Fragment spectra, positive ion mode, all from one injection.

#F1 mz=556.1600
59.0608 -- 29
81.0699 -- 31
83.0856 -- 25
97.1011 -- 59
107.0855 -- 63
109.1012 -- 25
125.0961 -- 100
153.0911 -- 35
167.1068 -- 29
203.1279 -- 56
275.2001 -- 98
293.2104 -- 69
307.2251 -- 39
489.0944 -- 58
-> Low-mass fragments fit 125.0961 C8H13O+, 109.1012 C8H13+, 107.0855 C8H11+, 97.1011 C7H13+, 83.0856 C6H11+, 81.0699 C6H9+, 59.0608 C2H7N2+. Tentative formulas, best first: C19H30N3O16+, score 0.26. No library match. Elutes at 311 s.

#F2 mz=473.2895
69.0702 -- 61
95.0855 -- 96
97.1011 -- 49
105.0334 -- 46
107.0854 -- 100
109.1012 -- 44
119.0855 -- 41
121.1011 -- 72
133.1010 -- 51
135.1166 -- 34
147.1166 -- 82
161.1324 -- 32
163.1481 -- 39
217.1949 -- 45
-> Likely formula C28H40O6 ([M+H]+, ion C28H41O6+). Elutes at 316 s.
Peak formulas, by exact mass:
  m/z 217.1949 C16H25+
  m/z 163.1481 C12H19+
  m/z 161.1324 C12H17+
  m/z 147.1166 C11H15+
  m/z 135.1166 C10H15+
  m/z 133.1010 C10H13+
  m/z 121.1011 C9H13+
  m/z 119.0855 C9H11+
  m/z 109.1012 C8H13+
  m/z 107.0854 C8H11+
  m/z 105.0334 C7H5O+
  m/z 97.1011 C7H13+
  m/z 95.0855 C7H11+
  m/z 69.0702 C5H9+

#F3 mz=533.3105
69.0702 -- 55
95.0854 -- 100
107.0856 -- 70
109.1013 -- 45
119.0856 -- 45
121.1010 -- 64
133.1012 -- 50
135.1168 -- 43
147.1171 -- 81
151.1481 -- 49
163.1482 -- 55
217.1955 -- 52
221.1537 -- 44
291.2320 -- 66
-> Likely formula C30H44O8 ([M+H]+, ion C30H45O8+). Elutes at 318 s.
Peak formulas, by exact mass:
  m/z 291.2320 C19H31O2+
  m/z 221.1537 C14H21O2+
  m/z 217.1955 C16H25+
  m/z 163.1482 C12H19+
  m/z 151.1481 C11H19+
  m/z 147.1171 C11H15+
  m/z 135.1168 C10H15+
  m/z 133.1012 C10H13+
  m/z 121.1010 C9H13+
  m/z 119.0856 C9H11+
  m/z 109.1013 C8H13+
  m/z 107.0856 C8H11+
  m/z 95.0854 C7H11+
  m/z 69.0702 C5H9+

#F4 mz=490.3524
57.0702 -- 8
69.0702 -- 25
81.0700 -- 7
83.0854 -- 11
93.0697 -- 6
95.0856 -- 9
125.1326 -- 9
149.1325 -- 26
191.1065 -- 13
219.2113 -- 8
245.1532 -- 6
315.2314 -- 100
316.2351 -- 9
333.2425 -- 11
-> Likely formula C29H44O5 ([M+NH4]+, ion C29H48NO5+). This scan alone may not settle the call. Elutes at 320 s.
Peak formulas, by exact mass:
  m/z 333.2425 C21H33O3+
  m/z 315.2314 C21H31O2+
  m/z 245.1532 C16H21O2+
  m/z 219.2113 C16H27+
  m/z 191.1065 C12H15O2+
  m/z 149.1325 C11H17+
  m/z 125.1326 C9H17+
  m/z 95.0856 C7H11+
  m/z 93.0697 C7H9+
  m/z 83.0854 C6H11+
  m/z 81.0700 C6H9+
  m/z 69.0702 C5H9+
  m/z 57.0702 C4H9+

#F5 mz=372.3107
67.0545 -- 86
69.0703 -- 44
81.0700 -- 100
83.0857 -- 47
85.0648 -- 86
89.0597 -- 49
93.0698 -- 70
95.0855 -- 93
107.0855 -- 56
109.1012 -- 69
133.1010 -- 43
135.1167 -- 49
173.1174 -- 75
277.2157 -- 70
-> Likely formula C21H38O4 ([M+NH4]+, ion C21H42NO4+). Elutes at 321 s.
Peak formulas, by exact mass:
  m/z 277.2157 C18H29O2+
  m/z 173.1174 C9H17O3+
  m/z 135.1167 C10H15+
  m/z 133.1010 C10H13+
  m/z 109.1012 C8H13+
  m/z 107.0855 C8H11+
  m/z 95.0855 C7H11+
  m/z 93.0698 C7H9+
  m/z 85.0648 C5H9O+
  m/z 83.0857 C6H11+
  m/z 81.0700 C6H9+
  m/z 69.0703 C5H9+
  m/z 67.0545 C5H7+

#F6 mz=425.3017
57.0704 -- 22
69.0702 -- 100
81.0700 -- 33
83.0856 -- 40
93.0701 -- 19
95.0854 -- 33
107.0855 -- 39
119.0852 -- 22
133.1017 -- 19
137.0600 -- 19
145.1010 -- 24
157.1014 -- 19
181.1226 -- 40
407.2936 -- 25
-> Best ion formula, uncertain: C28H41O3+. This scan alone may not settle the call. Elutes at 322 s.
Peak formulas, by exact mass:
  m/z 407.2936 C28H39O2+
  m/z 181.1226 C11H17O2+
  m/z 157.1014 C12H13+
  m/z 145.1010 C11H13+
  m/z 137.0600 C8H9O2+
  m/z 133.1017 C10H13+
  m/z 119.0852 C9H11+
  m/z 107.0855 C8H11+
  m/z 95.0854 C7H11+
  m/z 93.0701 C7H9+
  m/z 83.0856 C6H11+
  m/z 81.0700 C6H9+
  m/z 69.0702 C5H9+
  m/z 57.0704 C4H9+

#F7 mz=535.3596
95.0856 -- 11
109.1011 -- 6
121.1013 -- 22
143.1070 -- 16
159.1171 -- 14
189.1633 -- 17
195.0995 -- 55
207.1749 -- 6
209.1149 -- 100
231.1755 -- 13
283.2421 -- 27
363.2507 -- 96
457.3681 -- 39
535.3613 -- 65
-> Low-mass fragments fit 159.1171 C12H15+, 143.1070 C8H15O2+, 121.1013 C9H13+, 109.1011 C8H13+, 95.0856 C7H11+. Formula: undetermined. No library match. Elutes at 322 s.

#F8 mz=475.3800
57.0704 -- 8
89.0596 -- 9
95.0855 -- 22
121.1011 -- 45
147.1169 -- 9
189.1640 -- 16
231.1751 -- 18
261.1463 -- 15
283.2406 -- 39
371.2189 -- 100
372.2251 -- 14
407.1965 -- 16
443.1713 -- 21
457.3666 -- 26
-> Best ion formula, uncertain: C30H51O4+. This scan alone may not settle the call. Elutes at 323 s.
Peak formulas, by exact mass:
  m/z 457.3666 C30H49O3+
  m/z 283.2406 C21H31+
  m/z 231.1751 C16H23O+
  m/z 189.1640 C14H21+
  m/z 147.1169 C11H15+
  m/z 121.1011 C9H13+
  m/z 95.0855 C7H11+
  m/z 57.0704 C4H9+

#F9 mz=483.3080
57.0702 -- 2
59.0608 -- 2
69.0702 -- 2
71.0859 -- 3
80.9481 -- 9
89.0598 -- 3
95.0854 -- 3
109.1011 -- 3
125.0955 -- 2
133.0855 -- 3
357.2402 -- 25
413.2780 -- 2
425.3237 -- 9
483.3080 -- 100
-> Low-mass fragments fit 109.1011 C8H13+, 95.0854 C7H11+, 89.0598 C4H9O2+, 71.0859 C5H11+, 69.0702 C5H9+, 59.0608 C2H7N2+, 57.0702 C4H9+. Formula: undetermined. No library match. Elutes at 326 s.

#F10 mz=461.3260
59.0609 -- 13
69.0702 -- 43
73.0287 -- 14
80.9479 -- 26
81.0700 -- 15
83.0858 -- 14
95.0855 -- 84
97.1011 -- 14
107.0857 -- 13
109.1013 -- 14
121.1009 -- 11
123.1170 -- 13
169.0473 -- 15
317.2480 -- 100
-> Best ion formula, uncertain: C28H45O5+. This ion alone may not settle the call. Elutes at 327 s.
Peak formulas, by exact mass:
  m/z 317.2480 C21H33O2+
  m/z 123.1170 C9H15+
  m/z 121.1009 C9H13+
  m/z 109.1013 C8H13+
  m/z 107.0857 C8H11+
  m/z 97.1011 C7H13+
  m/z 95.0855 C7H11+
  m/z 83.0858 C6H11+
  m/z 81.0700 C6H9+
  m/z 73.0287 C3H5O2+
  m/z 69.0702 C5H9+

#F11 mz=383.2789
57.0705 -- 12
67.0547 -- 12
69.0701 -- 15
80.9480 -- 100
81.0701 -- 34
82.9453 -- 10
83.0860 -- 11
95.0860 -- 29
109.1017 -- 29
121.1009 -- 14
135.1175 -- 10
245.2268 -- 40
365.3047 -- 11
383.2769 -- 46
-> Best ion formula, uncertain: C22H39O5+. Elutes at 332 s.
Peak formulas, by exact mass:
  m/z 383.2769 precursor
  m/z 245.2268 C18H29+
  m/z 135.1175 C10H15+
  m/z 121.1009 C9H13+
  m/z 109.1017 C8H13+
  m/z 95.0860 C7H11+
  m/z 83.0860 C6H11+
  m/z 81.0701 C6H9+
  m/z 69.0701 C5H9+
  m/z 67.0547 C5H7+
  m/z 57.0705 C4H9+

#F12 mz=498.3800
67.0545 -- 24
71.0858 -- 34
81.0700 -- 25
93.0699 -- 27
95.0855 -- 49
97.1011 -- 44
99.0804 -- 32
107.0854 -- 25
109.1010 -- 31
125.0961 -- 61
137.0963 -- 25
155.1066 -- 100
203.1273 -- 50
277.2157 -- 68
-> Low-mass fragments fit 155.1066 C9H15O2+, 137.0963 C9H13O+, 125.0961 C8H13O+, 109.1010 C8H13+, 107.0854 C8H11+, 99.0804 C6H11O+, 97.1011 C7H13+, 95.0855 C7H11+, 93.0699 C7H9+, 81.0700 C6H9+, 71.0858 C5H11+, 67.0545 C5H7+. Tentative formulas, best first: C28H52NO6+, score 0.39. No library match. Elutes at 337 s.

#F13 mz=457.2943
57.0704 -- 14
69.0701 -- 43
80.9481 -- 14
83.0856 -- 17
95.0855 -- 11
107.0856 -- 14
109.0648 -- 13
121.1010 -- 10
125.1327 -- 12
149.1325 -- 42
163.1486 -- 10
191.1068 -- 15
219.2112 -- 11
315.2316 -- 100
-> Best ion formula, uncertain: C28H41O5+. Elutes at 337 s.
Peak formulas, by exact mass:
  m/z 315.2316 C21H31O2+
  m/z 219.2112 C16H27+
  m/z 191.1068 C12H15O2+
  m/z 163.1486 C12H19+
  m/z 149.1325 C11H17+
  m/z 125.1327 C9H17+
  m/z 121.1010 C9H13+
  m/z 109.0648 C7H9O+
  m/z 107.0856 C8H11+
  m/z 95.0855 C7H11+
  m/z 83.0856 C6H11+
  m/z 69.0701 C5H9+
  m/z 57.0704 C4H9+

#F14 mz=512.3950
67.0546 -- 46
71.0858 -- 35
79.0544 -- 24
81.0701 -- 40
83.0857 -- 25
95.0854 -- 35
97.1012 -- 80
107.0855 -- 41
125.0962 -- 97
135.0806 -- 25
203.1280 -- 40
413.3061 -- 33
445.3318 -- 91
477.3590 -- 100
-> Likely formula C29H50O6 ([M+NH4]+, ion C29H54NO6+). Elutes at 338 s.
Peak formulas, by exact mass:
  m/z 477.3590 C29H49O5+
  m/z 445.3318 C28H45O4+
  m/z 413.3061 C27H41O3+
  m/z 203.1280 C10H19O4+
  m/z 135.0806 C9H11O+
  m/z 125.0962 C8H13O+
  m/z 107.0855 C8H11+
  m/z 97.1012 C7H13+
  m/z 95.0854 C7H11+
  m/z 83.0857 C6H11+
  m/z 81.0701 C6H9+
  m/z 79.0544 C6H7+
  m/z 71.0858 C5H11+
  m/z 67.0546 C5H7+

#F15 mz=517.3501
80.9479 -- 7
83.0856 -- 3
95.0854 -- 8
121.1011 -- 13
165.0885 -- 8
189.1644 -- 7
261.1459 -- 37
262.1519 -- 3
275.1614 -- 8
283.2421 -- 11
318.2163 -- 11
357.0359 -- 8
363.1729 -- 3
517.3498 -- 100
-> Best ion formula, uncertain: C31H49O6+. This scan alone may not settle the call. Elutes at 340 s.

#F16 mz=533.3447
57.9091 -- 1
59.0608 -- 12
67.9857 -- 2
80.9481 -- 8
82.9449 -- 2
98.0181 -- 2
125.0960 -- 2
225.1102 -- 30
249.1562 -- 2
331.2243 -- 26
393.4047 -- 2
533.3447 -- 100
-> Likely formula C29H50O7 ([M+Na]+, ion C29H50NaO7+). This ion alone may not settle the call. Elutes at 342 s.
Peak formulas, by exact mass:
  m/z 533.3447 precursor
  m/z 331.2243 C19H32NaO3+
  m/z 225.1102 C10H18NaO4+
  m/z 125.0960 C8H13O+

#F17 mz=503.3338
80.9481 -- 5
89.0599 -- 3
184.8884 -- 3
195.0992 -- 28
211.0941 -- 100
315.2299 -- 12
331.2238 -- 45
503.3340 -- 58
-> Best ion formula, uncertain: C28H48NaO6+. Elutes at 342 s.
Peak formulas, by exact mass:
  m/z 503.3340 precursor
  m/z 331.2238 C19H32NaO3+
  m/z 315.2299 C19H32NaO2+
  m/z 211.0941 C9H16NaO4+
  m/z 195.0992 C9H16NaO3+

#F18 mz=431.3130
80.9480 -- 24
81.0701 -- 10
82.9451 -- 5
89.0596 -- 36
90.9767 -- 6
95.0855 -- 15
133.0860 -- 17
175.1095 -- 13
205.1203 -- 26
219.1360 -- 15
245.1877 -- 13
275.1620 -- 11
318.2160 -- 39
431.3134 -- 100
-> Best ion formula, uncertain: C27H43O4+. This scan alone may not settle the call. Elutes at 345 s.

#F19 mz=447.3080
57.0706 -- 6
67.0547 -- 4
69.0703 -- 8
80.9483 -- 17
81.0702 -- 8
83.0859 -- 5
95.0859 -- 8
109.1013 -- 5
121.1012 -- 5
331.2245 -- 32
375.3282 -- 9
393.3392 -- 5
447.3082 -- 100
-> Low-mass fragments fit 121.1012 C9H13+, 109.1013 C8H13+, 95.0859 C7H11+, 83.0859 C6H11+, 81.0702 C6H9+, 69.0703 C5H9+, 67.0547 C5H7+, 57.0706 C4H9+. Formula: undetermined. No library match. Elutes at 349 s.

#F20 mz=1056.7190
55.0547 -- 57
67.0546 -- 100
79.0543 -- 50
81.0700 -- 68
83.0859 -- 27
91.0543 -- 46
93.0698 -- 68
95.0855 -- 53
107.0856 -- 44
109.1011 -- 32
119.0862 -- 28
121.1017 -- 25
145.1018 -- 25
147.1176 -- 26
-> Low-mass fragments fit 147.1176 C11H15+, 145.1018 C11H13+, 121.1017 C9H13+, 119.0862 C9H11+, 109.1011 C8H13+, 107.0856 C8H11+, 95.0855 C7H11+, 93.0698 C7H9+, 91.0543 C7H7+, 83.0859 C6H11+, 81.0700 C6H9+, 79.0543 C6H7+, 67.0546 C5H7+, 55.0547 C4H7+. Often a marker: 91.0543 (benzyl or tropylium); isomers are possible. Formula: undetermined. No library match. Elutes at 350 s.

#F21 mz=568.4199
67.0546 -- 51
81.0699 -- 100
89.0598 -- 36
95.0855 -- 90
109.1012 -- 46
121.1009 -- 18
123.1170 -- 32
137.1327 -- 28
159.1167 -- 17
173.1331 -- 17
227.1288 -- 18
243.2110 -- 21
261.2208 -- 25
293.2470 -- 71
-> Best ion formula, uncertain: C32H58NO7+. Elutes at 351 s.
Peak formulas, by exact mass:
  m/z 293.2470 C19H33O2+
  m/z 261.2208 C18H29O+
  m/z 243.2110 C18H27+
  m/z 227.1288 C12H19O4+
  m/z 173.1331 C13H17+
  m/z 159.1167 C12H15+
  m/z 137.1327 C10H17+
  m/z 123.1170 C9H15+
  m/z 121.1009 C9H13+
  m/z 109.1012 C8H13+
  m/z 95.0855 C7H11+
  m/z 81.0699 C6H9+
  m/z 67.0546 C5H7+

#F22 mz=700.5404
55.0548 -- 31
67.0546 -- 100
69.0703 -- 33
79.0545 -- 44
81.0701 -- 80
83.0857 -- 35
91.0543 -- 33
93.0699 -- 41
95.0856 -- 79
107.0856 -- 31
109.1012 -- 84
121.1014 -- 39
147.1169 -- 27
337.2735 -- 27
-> Low-mass fragments fit 147.1169 C11H15+, 121.1014 C9H13+, 109.1012 C8H13+, 107.0856 C8H11+, 95.0856 C7H11+, 93.0699 C7H9+, 91.0543 C7H7+, 83.0857 C6H11+, 81.0701 C6H9+, 79.0545 C6H7+, 69.0703 C5H9+, 67.0546 C5H7+, 55.0548 C4H7+. Often a marker: 91.0543 (benzyl or tropylium); isomers are possible. Tentative formulas, best first: C43H75NO4P+, score 0.20. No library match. Elutes at 355 s.

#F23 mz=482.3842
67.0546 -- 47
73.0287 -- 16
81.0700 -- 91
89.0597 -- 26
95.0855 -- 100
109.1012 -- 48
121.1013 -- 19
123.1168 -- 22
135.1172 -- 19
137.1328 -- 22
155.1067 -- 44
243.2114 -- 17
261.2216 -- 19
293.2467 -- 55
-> Tentative formulas, best first: C28H52NO5+, score 0.84. Under C28H52NO5+: main product ions: 293.2467 C19H33O2+, 261.2216 C18H29O+, 243.2114 C18H27+, 155.1067 C9H15O2+, 137.1328 C10H17+, 135.1172 C10H15+, 123.1168 C9H15+, 121.1013 C9H13+, 109.1012 C8H13+, 95.0855 C7H11+, 81.0700 C6H9+, 73.0287 C3H5O2+, 67.0546 C5H7+. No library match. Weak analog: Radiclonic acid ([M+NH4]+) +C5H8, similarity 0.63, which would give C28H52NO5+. Elutes at 357 s.

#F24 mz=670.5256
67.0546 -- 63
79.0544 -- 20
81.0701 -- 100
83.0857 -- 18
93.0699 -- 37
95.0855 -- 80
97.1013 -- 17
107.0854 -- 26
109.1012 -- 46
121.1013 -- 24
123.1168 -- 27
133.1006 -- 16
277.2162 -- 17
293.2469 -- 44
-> Likely formula C38H68O8 ([M+NH4]+, ion C38H72NO8+). Elutes at 359 s.
Peak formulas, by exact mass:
  m/z 293.2469 C19H33O2+
  m/z 277.2162 C18H29O2+
  m/z 133.1006 C10H13+
  m/z 123.1168 C9H15+
  m/z 121.1013 C9H13+
  m/z 109.1012 C8H13+
  m/z 107.0854 C8H11+
  m/z 97.1013 C7H13+
  m/z 95.0855 C7H11+
  m/z 93.0699 C7H9+
  m/z 83.0857 C6H11+
  m/z 81.0701 C6H9+
  m/z 79.0544 C6H7+
  m/z 67.0546 C5H7+

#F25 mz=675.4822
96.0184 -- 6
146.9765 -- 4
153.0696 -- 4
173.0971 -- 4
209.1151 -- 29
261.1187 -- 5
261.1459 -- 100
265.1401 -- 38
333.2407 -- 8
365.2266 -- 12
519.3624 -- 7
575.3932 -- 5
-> Best ion formula, uncertain: C38H68NaO8+. Elutes at 359 s.
Peak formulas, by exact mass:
  m/z 575.3932 C32H56NaO7+
  m/z 265.1401 C13H22NaO4+
  m/z 261.1459 C14H22NaO3+
  m/z 209.1151 C10H18NaO3+

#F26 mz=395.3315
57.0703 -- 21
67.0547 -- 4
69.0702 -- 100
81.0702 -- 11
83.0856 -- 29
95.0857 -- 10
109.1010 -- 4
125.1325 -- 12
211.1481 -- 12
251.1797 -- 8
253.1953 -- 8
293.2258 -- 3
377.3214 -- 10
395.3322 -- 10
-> Likely formula C28H42O ([M+H]+, ion C28H43O+). Likely class: Steroids and steroid derivatives. Elutes at 360 s.
Peak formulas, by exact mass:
  m/z 395.3322 precursor
  m/z 377.3214 C28H41+
  m/z 253.1953 C19H25+
  m/z 251.1797 C19H23+
  m/z 211.1481 C16H19+
  m/z 125.1325 C9H17+
  m/z 95.0857 C7H11+
  m/z 83.0856 C6H11+
  m/z 81.0702 C6H9+
  m/z 69.0702 C5H9+
  m/z 67.0547 C5H7+
  m/z 57.0703 C4H9+
Structure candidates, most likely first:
  0.26 CC(C)C(C)C=CC(C)C1CC=C2C3=C(CCC21C)C1(C)CCC(O)CC1=CC3 as [M+H]+
  0.14 Cerevisterol, CC(C)C(C)C=CC(C)C1CCC2C3=CC(O)C4(O)CC(O)CCC4(C)C3CCC21C as [M+H-2H2O]+
  0.60 other

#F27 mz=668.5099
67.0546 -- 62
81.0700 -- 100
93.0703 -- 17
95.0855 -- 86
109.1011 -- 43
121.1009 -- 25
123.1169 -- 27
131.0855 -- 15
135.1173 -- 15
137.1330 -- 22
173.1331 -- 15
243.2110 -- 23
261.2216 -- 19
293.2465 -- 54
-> Best ion formula, uncertain: C38H70NO8+. Elutes at 366 s.
Peak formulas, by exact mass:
  m/z 293.2465 C19H33O2+
  m/z 261.2216 C18H29O+
  m/z 243.2110 C18H27+
  m/z 173.1331 C13H17+
  m/z 137.1330 C10H17+
  m/z 135.1173 C10H15+
  m/z 131.0855 C10H11+
  m/z 123.1169 C9H15+
  m/z 121.1009 C9H13+
  m/z 109.1011 C8H13+
  m/z 95.0855 C7H11+
  m/z 93.0703 C7H9+
  m/z 81.0700 C6H9+
  m/z 67.0546 C5H7+

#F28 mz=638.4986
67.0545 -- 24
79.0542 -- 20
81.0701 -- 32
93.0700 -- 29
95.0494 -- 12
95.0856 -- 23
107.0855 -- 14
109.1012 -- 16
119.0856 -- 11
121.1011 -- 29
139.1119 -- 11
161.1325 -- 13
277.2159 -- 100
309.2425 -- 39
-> Tentative formulas, best first: C37H68NO7+, score 0.80. Under C37H68NO7+: peaks explained: 309.2425 C19H33O3+, 277.2159 C18H29O2+, 161.1325 C12H17+, 139.1119 C9H15O+, 121.1011 C9H13+, 119.0856 C9H11+, 109.1012 C8H13+, 107.0855 C8H11+, 95.0856 C7H11+, 95.0494 C6H7O+, 93.0700 C7H9+, 81.0701 C6H9+, 79.0542 C6H7+, 67.0545 C5H7+. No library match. Elutes at 369 s.

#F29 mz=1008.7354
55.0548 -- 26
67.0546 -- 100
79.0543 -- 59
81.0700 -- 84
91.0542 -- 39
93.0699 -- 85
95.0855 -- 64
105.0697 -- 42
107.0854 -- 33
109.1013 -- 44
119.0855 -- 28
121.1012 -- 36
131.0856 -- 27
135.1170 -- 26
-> Low-mass fragments fit 135.1170 C10H15+, 131.0856 C10H11+, 121.1012 C9H13+, 119.0855 C9H11+, 109.1013 C8H13+, 107.0854 C8H11+, 105.0697 C8H9+, 95.0855 C7H11+, 93.0699 C7H9+, 91.0542 C7H7+, 81.0700 C6H9+, 79.0543 C6H7+, 67.0546 C5H7+, 55.0548 C4H7+. Often a marker: 91.0542 (benzyl or tropylium); isomers are possible. Formula: undetermined. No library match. Elutes at 370 s.

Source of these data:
Source given for the study: environmental samples
Mass spectrometer: Q Exactive
Preparation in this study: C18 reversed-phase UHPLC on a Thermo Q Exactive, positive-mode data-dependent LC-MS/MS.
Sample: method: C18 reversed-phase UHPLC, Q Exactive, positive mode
Project: EMP 500 Metabolomics
Keywords: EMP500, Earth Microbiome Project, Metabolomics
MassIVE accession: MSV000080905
